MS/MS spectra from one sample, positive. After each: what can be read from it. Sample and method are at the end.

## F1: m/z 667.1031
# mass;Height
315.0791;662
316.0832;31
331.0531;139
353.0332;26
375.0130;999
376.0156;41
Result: Formula candidates: C30H23N2O16+ 0.10. tR 20 s.

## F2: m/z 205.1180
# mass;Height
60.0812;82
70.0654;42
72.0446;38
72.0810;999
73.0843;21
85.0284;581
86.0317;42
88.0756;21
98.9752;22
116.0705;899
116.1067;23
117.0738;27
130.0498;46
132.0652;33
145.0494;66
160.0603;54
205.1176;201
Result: Tentative composition C8H17N2O4+. (p = 0.71). tR 23 s.
Peaks:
  205.1176: precursor
  160.0603: C6H10NO4+ (C2H7N lost)
  145.0494: C6H9O4+ (C2H8N2 lost)
  130.0498: C5H8NO3+ (C3H9NO lost)
  116.0705: C5H10NO2+ (C3H7NO2 lost)
  85.0284: C4H5O2+
  72.0810: C4H10N+
  70.0654: C4H8N+
  60.0812: C3H10N+

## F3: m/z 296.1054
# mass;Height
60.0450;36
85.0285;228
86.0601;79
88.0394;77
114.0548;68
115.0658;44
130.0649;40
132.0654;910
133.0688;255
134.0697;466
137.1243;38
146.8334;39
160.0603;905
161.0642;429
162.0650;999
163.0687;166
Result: Low-mass fragments fit 132.0654 C5H10NO3+, 114.0548 C5H8NO2+, 88.0394 C3H6NO2+, 86.0601 C4H8NO+, 85.0285 C4H5O2+. tR 56 s.

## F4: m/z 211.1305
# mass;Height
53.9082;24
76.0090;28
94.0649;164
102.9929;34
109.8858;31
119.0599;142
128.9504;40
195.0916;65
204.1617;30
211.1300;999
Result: Unknown. tR 166 s.

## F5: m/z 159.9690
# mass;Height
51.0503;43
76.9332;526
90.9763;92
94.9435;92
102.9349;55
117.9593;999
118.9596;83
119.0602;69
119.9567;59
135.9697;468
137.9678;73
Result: Reads as inorganic or metal-containing ion. (p = 0.80). tR 539 s.

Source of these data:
Species: Homo sapiens
Acquired on: Q Exactive
Sample: material: blood plasma; method: C18 positive mode Q Exactive; sampling clock time: 5:20; clinical group: sleep deprivation; extract: methanol-water (4:1); time: Visit1
Project: ONR Primary - Human-Plasma
Keywords: GNPS, metabolomics, sleep, humans
